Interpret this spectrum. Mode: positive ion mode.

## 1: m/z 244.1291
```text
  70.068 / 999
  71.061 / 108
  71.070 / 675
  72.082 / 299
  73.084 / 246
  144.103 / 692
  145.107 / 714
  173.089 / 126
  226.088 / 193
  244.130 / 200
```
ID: Ion formula probably C10H18N3O4+. Possibly formed in the source. RT = 464 s

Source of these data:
Source given for the study: vinegar
Instrument: Agilent 5977B,  TripleTOF5600
This injection: material: commercial vinegar
Data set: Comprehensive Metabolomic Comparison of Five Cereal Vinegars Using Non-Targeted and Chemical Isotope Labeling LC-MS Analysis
Keywords: GC-MS, LC-MS
